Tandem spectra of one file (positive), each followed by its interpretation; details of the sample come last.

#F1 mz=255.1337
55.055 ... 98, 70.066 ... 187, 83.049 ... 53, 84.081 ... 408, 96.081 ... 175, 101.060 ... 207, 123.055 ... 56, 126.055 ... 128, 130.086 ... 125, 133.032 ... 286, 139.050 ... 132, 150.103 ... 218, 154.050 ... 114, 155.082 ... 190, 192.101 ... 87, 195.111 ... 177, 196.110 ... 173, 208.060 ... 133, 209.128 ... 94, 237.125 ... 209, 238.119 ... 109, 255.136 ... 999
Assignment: Losses from the precursor: CH2O2 to 209.128. Small ions: 155.082 C7H11N2O2+, 150.103 C8H12N3+, 139.050 C6H7N2O2+, 126.055 C6H8NO2+, 101.060 C5H9O2+, 96.081 C6H10N+, 84.081 C5H10N+, 70.066 C4H8N+. Eluted at 26 s.

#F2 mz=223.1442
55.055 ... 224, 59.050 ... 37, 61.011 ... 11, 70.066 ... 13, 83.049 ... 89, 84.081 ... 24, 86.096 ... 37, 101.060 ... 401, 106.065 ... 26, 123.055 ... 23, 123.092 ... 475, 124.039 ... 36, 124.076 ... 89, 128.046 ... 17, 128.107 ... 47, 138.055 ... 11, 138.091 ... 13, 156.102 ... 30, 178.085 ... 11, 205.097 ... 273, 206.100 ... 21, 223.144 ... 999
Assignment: Ion formula probably C12H19N2O2+. Confidence 0.64. Eluted at 26 s.

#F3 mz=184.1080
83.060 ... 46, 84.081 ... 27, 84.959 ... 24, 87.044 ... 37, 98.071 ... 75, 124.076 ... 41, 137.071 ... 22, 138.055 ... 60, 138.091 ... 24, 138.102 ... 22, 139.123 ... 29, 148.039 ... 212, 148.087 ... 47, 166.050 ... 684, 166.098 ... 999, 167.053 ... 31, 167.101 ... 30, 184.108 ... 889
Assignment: Losses from the precursor: H2O to 166.098. Ion C8H14N3O2+, likely [M+H]+ of C8H13N3O2; structure open. Confidence 0.76. Eluted at 27 s.

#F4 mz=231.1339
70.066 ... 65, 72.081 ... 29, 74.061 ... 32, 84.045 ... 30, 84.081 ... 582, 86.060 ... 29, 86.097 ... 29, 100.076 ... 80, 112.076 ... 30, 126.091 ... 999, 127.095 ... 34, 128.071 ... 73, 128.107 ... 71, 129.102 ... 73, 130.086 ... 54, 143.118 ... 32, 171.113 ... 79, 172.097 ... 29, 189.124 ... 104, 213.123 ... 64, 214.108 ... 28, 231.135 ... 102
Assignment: Losses from the precursor: C2H2O to 189.124. [M+H]+ of C10H18N2O4, probably N,N'-Diacetyl-lysine, CC(=O)NCCCCC(NC(C)=O)C(=O)O. Confidence 0.74. Eluted at 29 s.
Possible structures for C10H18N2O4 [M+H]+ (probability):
N,N'-Diacetyl-lysine, CC(=O)NCCCCC(NC(C)=O)C(=O)O, p=0.74
other, p=0.26

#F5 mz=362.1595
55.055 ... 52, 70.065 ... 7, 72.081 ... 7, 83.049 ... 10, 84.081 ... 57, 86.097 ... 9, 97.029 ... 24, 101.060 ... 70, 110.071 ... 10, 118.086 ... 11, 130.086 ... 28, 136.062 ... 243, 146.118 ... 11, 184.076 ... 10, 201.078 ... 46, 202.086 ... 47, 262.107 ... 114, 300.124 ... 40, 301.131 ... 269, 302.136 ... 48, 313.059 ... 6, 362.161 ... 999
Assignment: Small ions: 136.062 C5H6N5+, 130.086 C6H12NO2+, 101.060 C5H9O2+, 97.029 C5H5O2+, 84.081 C5H10N+, 55.055 C4H7+. Eluted at 29 s.

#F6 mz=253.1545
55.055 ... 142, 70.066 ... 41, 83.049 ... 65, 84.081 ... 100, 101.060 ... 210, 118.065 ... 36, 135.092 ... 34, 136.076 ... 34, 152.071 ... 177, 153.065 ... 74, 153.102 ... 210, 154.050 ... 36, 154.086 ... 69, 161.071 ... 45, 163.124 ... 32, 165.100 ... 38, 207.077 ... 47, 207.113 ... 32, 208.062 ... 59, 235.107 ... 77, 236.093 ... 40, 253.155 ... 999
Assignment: Losses from the precursor: C2H6O to 207.113. The ion is C13H21N2O3+. A better scan would help confirm this. Confidence 0.96. Eluted at 29 s.

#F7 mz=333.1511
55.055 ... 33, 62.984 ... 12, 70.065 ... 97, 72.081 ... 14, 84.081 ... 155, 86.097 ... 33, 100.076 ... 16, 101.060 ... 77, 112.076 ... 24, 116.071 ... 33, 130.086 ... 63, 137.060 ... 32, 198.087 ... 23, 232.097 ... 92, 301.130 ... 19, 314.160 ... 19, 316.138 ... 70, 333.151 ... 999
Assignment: Ion formula probably C18H22NO5+. The selected precursor is its M+1 isotope peak. Confidence 0.52. Eluted at 29 s.

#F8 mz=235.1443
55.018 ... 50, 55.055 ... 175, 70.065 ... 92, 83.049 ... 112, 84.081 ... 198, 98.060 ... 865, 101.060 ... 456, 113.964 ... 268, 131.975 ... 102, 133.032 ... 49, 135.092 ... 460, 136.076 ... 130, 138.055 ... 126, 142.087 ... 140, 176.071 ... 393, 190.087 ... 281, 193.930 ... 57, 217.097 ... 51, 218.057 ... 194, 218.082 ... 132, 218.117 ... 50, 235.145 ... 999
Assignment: Losses from the precursor: C2H7N to 190.087, C3H9N to 176.071. Ion formula probably C13H19N2O2+. This ion alone may not settle the call. Confidence 0.56. Eluted at 30 s.

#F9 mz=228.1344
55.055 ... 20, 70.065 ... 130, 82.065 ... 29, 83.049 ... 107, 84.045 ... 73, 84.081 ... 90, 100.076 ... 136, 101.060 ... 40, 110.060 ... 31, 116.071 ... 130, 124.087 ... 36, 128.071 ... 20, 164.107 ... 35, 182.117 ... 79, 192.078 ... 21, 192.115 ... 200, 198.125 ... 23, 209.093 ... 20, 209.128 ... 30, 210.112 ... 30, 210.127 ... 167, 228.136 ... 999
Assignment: Losses from the precursor: CH2O to 198.125, 2 H2O to 192.115. Ion formula probably C10H18N3O3+. This ion alone may not settle the call. Confidence 0.87. Eluted at 30 s.

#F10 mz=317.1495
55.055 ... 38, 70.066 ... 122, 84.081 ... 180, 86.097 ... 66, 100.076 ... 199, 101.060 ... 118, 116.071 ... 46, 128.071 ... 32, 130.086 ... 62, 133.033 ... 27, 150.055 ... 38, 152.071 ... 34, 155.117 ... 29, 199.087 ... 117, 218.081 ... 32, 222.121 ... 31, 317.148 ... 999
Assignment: Formula candidates: C17H21N2O4+ 0.90. Top candidate: [M+H]+ of C17H20N2O4. Assuming C17H21N2O4+: assigned ions: 100.076 C5H10NO+, 84.081 C5H10N+. Eluted at 33 s.

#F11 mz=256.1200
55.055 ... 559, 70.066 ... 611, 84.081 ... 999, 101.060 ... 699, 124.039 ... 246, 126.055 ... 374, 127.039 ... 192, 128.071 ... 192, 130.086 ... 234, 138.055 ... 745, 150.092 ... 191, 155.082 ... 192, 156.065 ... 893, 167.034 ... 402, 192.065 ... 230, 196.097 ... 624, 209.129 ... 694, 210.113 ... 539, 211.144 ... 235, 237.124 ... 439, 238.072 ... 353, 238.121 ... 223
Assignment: Small ions: 150.092 C9H12NO+, 138.055 C7H8NO2+, 127.039 C6H7O3+, 124.039 C6H6NO2+, 101.060 C5H9O2+, 84.081 C5H10N+, 70.066 C4H8N+, 55.055 C4H7+. Eluted at 33 s.

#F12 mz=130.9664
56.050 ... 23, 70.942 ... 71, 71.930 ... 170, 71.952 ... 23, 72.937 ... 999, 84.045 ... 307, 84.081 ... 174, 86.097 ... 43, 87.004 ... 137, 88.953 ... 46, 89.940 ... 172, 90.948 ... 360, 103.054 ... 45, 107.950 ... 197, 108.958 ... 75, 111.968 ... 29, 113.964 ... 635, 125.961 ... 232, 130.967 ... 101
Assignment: Reads as inorganic or metal-containing ion. Confidence 0.80. Eluted at 34 s.

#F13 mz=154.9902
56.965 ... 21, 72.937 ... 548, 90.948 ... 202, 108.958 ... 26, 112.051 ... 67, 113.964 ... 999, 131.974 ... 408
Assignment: Reads as inorganic or metal-containing ion. Confidence 0.80. Eluted at 34 s.

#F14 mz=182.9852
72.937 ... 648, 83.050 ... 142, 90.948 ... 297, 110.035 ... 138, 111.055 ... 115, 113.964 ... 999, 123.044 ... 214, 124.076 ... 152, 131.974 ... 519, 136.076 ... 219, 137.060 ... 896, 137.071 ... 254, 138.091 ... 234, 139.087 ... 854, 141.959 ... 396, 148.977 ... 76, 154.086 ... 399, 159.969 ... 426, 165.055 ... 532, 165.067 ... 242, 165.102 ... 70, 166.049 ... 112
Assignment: Likely iron adduct ion: FeC5H7N2O2+. Confidence 0.94. Eluted at 34 s.

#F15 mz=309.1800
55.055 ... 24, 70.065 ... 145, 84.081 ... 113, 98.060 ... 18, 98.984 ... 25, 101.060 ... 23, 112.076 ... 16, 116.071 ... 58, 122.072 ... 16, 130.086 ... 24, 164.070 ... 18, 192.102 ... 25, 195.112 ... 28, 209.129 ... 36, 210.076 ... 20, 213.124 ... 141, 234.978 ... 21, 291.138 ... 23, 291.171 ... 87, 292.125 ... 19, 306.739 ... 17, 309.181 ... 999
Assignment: Losses from the precursor: H2O to 291.171. Ion formula probably C16H25N2O4+. A better scan would help confirm this. Confidence 0.89. Eluted at 34 s.

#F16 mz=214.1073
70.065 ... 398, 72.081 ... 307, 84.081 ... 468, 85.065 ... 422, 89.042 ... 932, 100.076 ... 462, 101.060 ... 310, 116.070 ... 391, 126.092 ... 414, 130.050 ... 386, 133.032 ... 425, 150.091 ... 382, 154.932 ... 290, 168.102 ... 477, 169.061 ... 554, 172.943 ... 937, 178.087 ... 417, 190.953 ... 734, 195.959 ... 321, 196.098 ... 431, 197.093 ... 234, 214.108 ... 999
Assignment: Losses from the precursor: H2O to 196.098, 2 H2O to 178.087, CH2O2 to 168.102, C5H7NO3 to 85.065. Ion formula probably C10H16NO4+. Confidence 0.59. Eluted at 34 s.

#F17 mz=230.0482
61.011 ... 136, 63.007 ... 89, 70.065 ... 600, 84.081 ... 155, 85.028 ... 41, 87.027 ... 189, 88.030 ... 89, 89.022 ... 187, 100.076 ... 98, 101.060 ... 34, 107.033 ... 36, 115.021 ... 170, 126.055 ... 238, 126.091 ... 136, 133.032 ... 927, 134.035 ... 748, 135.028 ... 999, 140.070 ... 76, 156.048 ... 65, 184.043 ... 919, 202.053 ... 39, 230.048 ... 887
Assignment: Losses from the precursor: CH2O2 to 184.043. Assigned ions: 184.043 C8H10NO2S+, 133.032 C5H9O2S+. Ion formula probably C9H12NO4S+. Confidence 0.77. Eluted at 35 s.

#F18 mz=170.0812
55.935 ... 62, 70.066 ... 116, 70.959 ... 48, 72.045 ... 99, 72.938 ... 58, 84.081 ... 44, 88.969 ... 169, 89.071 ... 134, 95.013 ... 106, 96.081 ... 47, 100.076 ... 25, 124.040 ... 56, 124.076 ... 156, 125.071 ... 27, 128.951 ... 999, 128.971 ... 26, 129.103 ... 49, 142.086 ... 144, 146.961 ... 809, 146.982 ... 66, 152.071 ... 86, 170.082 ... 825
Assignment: Losses from the precursor: CO to 142.086, CH2O2 to 124.076. Fragment formulas: 152.071 C8H10NO2+, 142.086 C7H12NO2+, 124.076 C7H10NO+, 95.013 C5H3O2+, 72.045 C3H6NO+, 70.066 C4H8N+. Ion formula probably C8H12NO3+. Much of the strong signal is not assigned to this ion. Eluted at 35 s.

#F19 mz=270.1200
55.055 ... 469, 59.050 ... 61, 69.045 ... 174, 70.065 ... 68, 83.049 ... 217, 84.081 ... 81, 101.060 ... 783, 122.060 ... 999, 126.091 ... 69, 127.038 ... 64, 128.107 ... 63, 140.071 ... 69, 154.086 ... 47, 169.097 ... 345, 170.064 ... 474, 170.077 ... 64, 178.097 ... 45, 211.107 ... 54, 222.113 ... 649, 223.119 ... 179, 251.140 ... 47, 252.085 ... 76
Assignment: Small ions: 140.071 C7H10NO2+, 128.107 C7H14NO+, 101.060 C5H9O2+, 84.081 C5H10N+, 83.049 C5H7O+, 70.065 C4H8N+, 69.045 C3H5N2+, 55.055 C4H7+. Eluted at 36 s.

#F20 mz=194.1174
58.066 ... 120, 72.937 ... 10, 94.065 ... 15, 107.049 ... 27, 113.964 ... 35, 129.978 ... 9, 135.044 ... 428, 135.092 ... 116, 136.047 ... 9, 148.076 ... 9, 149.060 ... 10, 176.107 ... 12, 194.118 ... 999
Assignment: Losses from the precursor: C3H9N to 135.044. Tentatively (4-carboxyphenyl)methyl-trimethylazanium, C[N+](C)(C)Cc1ccc(C(=O)O)cc1 or a related isomer (C11H16NO2, [M]+). Confidence 0.52. Eluted at 37 s.
Possible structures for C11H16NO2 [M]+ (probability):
(4-carboxyphenyl)methyl-trimethylazanium, C[N+](C)(C)Cc1ccc(C(=O)O)cc1, p=0.47
(3-carboxyphenyl)methyl-trimethylazanium, C[N+](C)(C)Cc1cccc(C(=O)O)c1, p=0.06
other, p=0.47

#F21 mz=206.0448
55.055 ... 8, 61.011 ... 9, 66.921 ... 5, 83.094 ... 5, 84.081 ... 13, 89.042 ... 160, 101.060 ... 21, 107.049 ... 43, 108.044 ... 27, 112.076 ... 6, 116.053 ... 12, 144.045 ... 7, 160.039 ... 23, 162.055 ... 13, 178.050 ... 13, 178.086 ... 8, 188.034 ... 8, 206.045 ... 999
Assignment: Losses from the precursor: CH2O2 to 160.039. Ion C10H8NO4+, likely [M+H]+ of C10H7NO4; structure open. Eluted at 38 s.

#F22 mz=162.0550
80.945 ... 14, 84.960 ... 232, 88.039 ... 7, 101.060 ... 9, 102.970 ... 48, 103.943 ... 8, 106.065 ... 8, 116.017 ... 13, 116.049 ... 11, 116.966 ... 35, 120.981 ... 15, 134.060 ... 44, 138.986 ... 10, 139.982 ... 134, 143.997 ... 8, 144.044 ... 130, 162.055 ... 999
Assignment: Likely magnesium adduct ion: MgC3H12N3OS+. Confidence 0.56. Eluted at 38 s.

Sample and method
Organism or sample type: Rattus norvegicus
MS platform: Q Exactive
Preparation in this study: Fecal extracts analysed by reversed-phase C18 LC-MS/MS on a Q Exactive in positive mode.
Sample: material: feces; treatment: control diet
Data set: ONR Primary - Rat - fecal
Accession: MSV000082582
